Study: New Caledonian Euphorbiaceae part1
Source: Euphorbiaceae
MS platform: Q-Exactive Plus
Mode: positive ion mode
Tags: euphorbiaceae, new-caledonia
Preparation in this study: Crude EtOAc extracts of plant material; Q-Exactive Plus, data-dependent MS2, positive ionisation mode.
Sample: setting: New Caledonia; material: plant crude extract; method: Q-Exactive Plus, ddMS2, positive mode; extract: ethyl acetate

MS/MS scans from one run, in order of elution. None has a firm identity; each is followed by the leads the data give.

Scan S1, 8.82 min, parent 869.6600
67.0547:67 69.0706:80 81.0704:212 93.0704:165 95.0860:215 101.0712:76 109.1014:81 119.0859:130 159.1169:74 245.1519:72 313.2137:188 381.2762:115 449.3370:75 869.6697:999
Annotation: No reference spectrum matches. No confident formula. By mass alone: 159.1169 C12H15+, 119.0859 C9H11+, 109.1014 C8H13+, 101.0712 C4H9N2O+, 95.0860 C7H11+, 93.0704 C7H9+, 81.0704 C6H9+, 67.0547 C5H7+.

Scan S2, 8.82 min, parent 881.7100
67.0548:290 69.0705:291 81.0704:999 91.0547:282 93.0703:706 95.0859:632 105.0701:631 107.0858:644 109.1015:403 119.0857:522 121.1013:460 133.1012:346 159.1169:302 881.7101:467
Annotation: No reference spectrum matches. No confident formula. By mass alone: 159.1169 C12H15+, 119.0857 C9H11+, 109.1015 C8H13+, 107.0858 C8H11+, 105.0701 C8H9+, 95.0859 C7H11+, 93.0703 C7H9+, 91.0547 C7H7+, 81.0704 C6H9+. Possible markers: 91.0547 (benzyl or tropylium).

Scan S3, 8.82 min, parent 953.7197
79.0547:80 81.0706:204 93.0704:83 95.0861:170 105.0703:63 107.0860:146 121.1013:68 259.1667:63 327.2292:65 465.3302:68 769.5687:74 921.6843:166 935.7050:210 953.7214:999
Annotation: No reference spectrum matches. No confident formula. By mass alone: 107.0860 C8H11+, 105.0703 C8H9+, 95.0861 C7H11+, 93.0704 C7H9+, 79.0547 C6H7+.
